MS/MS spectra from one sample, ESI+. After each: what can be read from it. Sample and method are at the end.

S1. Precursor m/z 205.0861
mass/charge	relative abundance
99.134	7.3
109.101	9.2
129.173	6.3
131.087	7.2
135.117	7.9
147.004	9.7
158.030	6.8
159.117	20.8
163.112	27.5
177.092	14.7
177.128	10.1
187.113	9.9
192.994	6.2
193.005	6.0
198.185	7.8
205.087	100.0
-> Best ion formula, uncertain: C12H13O3+. A better scan would help confirm this. It comes off at 18.4 min.

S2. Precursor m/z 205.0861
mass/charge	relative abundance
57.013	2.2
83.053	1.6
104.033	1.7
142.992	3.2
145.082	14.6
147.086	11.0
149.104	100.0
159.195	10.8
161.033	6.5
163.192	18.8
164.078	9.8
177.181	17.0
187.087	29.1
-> Best ion formula, uncertain: C12H13O3+. A better scan would help confirm this. Much of the strong signal is not assigned to this ion. It comes off at 19.2 min.

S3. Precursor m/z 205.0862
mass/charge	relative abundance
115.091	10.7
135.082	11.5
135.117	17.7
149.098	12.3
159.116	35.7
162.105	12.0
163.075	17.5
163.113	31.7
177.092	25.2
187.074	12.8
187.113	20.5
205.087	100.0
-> Best ion formula, uncertain: C12H13O3+. A better scan would help confirm this. It comes off at 19.6 min.

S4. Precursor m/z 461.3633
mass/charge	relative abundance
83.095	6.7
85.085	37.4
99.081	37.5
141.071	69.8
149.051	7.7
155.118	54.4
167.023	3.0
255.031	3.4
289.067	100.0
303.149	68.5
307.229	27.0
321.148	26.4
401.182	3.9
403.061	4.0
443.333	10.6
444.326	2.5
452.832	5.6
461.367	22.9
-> The ion is C29H49O4+. A better scan would help confirm this. Much of the strong signal is not assigned to this ion. It comes off at 18.9 min.

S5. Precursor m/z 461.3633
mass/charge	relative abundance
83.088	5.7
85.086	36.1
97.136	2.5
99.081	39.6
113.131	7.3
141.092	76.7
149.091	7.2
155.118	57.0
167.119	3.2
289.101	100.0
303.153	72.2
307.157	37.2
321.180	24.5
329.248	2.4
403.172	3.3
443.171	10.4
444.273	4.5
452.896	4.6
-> Best ion formula, uncertain: C29H49O4+. A better scan would help confirm this. Much of the strong signal is not assigned to this ion. It comes off at 19.6 min.

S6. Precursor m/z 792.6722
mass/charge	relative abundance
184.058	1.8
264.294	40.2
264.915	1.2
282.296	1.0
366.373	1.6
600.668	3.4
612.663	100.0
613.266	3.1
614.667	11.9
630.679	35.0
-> The ion is C48H90NO7+. A better scan would help confirm this. It comes off at 19.5 min.

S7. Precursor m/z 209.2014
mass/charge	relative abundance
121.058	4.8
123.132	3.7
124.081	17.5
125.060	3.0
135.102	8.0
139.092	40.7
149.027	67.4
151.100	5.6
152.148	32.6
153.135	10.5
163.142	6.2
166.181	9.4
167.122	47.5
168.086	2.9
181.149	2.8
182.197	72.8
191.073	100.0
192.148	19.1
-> The ion is C13H25N2+. A better scan would help confirm this. Much of the strong signal is not assigned to this ion. It comes off at 19.0 min.

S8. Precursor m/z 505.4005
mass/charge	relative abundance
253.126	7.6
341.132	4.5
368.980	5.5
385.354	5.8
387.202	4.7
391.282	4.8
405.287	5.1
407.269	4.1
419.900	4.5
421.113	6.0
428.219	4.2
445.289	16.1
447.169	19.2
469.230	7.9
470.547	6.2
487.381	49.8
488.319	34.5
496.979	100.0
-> Best ion formula, uncertain: C30H53N2O4+. A better scan would help confirm this. Much of the strong signal is not assigned to this ion. It comes off at 19.5 min.

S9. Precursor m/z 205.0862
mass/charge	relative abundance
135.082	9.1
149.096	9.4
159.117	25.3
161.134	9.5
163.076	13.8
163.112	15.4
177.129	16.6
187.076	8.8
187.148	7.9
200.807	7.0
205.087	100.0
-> The ion is C12H13O3+. A better scan would help confirm this. It comes off at 19.8 min.

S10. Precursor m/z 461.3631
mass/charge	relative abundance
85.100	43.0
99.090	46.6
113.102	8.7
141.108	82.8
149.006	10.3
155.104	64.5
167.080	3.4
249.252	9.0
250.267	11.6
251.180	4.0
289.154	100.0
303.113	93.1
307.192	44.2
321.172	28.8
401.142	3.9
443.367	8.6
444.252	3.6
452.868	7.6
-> The ion is C29H49O4+. A better scan would help confirm this. Much of the strong signal is not assigned to this ion. It comes off at 19.3 min.

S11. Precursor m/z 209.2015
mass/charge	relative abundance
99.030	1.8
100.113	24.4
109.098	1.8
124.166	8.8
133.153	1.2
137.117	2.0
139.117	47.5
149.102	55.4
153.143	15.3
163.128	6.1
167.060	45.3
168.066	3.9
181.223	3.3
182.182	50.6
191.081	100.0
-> The ion is C13H25N2+. A better scan would help confirm this. Much of the strong signal is not assigned to this ion. It comes off at 19.4 min.

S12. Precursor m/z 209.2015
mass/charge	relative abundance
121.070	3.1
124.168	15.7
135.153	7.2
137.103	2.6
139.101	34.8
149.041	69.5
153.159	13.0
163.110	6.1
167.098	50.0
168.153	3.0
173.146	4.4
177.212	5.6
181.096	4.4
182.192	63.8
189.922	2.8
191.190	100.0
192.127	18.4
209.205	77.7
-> The ion is C13H25N2+. A better scan would help confirm this. It comes off at 19.7 min.

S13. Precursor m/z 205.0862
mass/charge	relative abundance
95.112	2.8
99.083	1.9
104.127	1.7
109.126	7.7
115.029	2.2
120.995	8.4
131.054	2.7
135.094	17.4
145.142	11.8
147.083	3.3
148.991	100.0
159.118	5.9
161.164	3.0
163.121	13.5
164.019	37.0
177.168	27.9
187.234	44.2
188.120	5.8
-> Best ion formula, uncertain: C12H13O3+. A better scan would help confirm this. Much of the strong signal is not assigned to this ion. It comes off at 19.6 min.

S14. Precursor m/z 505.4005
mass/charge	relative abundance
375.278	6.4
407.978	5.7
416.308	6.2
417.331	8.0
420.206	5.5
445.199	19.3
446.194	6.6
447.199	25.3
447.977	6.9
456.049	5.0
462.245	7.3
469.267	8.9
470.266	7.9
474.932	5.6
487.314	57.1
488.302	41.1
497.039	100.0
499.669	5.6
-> Best ion formula, uncertain: C30H53N2O4+. A better scan would help confirm this. Much of the strong signal is not assigned to this ion. It comes off at 19.0 min.

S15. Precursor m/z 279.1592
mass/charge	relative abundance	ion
107.054	1.4
126.972	1.8
149.024	100.0	C8H5O3+
149.184	1.3
203.182	1.4
279.157	6.2	precursor
-> Ion C16H23O4+, likely [M+H]+ of C16H22O4; structure open. Likely class: Benzene and substituted derivatives. It comes off at 19.2 min.
Ranked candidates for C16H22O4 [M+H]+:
  Octyl hydrogen phthalate, CCCCCCCCOC(=O)c1ccccc1C(=O)O 32%
  Dibutyl phthalate, CCCCOC(=O)c1ccccc1C(=O)OCCCC 7%
  Diisobutyl phthalate, CC(C)COC(=O)c1ccccc1C(=O)OCC(C)C 6%
  not listed 55%

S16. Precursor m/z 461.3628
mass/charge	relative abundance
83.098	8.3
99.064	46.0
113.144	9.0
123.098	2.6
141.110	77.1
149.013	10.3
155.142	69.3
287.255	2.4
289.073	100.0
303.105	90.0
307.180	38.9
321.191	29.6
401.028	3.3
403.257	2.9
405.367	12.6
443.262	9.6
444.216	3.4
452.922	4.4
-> The ion is C29H49O4+. A better scan would help confirm this. Much of the strong signal is not assigned to this ion. It comes off at 18.4 min.

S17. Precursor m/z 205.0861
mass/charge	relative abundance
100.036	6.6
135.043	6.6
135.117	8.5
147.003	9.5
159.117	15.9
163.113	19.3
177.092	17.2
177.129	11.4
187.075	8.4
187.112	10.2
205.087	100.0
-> Best ion formula, uncertain: C12H13O3+. A better scan would help confirm this. It comes off at 19.2 min.

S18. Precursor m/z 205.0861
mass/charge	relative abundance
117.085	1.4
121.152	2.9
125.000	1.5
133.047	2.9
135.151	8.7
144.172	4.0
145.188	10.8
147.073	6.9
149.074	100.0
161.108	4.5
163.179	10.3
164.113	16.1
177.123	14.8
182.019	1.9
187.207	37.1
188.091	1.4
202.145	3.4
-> Best ion formula, uncertain: C12H13O3+. A better scan would help confirm this. Much of the strong signal is not assigned to this ion. It comes off at 18.4 min.

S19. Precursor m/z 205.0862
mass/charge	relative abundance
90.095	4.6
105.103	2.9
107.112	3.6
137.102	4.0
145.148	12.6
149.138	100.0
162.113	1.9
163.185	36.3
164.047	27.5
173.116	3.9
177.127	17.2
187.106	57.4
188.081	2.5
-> Best ion formula, uncertain: C12H13O3+. A better scan would help confirm this. Much of the strong signal is not assigned to this ion. It comes off at 18.7 min.

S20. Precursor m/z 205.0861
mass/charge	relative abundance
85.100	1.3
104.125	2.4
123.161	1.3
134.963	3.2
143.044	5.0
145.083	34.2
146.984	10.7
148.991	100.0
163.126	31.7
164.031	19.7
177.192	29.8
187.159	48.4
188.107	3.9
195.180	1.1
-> The ion is C12H13O3+. A better scan would help confirm this. Much of the strong signal is not assigned to this ion. It comes off at 19.0 min.

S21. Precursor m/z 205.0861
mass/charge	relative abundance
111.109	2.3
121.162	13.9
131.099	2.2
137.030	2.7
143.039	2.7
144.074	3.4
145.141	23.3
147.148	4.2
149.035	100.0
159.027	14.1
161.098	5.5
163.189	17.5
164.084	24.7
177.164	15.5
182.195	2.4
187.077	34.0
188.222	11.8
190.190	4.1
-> Best ion formula, uncertain: C12H13O3+. A better scan would help confirm this. Much of the strong signal is not assigned to this ion. It comes off at 19.4 min.

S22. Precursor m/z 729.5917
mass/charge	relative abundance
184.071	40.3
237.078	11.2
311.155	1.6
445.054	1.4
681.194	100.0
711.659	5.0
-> Best ion formula, uncertain: C41H82N2O6P+. Much of the strong signal is not assigned to this ion. It comes off at 18.6 min.

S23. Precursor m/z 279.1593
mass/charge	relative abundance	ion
100.047	1.6
115.950	1.2
149.024	100.0	C8H5O3+
169.081	1.5
279.157	6.8	precursor
-> Ion C16H23O4+, likely [M+H]+ of C16H22O4; structure open. Likely class: Benzene and substituted derivatives. It comes off at 19.0 min.
Ranked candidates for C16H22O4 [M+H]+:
  Dibutyl phthalate, CCCCOC(=O)c1ccccc1C(=O)OCCCC 30%
  Octyl hydrogen phthalate, CCCCCCCCOC(=O)c1ccccc1C(=O)O 5%
  Diisobutyl phthalate, CC(C)COC(=O)c1ccccc1C(=O)OCC(C)C 5%
  not listed 60%

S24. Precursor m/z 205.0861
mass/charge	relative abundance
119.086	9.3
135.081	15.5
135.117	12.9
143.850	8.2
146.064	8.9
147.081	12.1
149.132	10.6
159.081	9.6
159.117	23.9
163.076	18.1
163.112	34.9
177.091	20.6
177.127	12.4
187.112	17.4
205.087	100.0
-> Best ion formula, uncertain: C12H13O3+. A better scan would help confirm this. It comes off at 19.0 min.

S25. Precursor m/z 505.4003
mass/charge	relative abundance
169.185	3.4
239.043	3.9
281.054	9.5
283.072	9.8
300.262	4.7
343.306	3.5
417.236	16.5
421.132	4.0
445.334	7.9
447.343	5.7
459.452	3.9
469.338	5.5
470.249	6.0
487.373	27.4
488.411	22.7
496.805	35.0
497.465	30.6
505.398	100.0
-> Best ion formula, uncertain: C30H53N2O4+. A better scan would help confirm this. Much of the strong signal is not assigned to this ion. It comes off at 18.6 min.

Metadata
Organism or sample type: Homo sapiens
Mass spectrometer: LTQ Velos ETD
Sample metadata: clinical group: reference population (no known metabolic disease); method: lipidomics LC-MS/MS positive mode; material: cerebrospinal fluid
Project: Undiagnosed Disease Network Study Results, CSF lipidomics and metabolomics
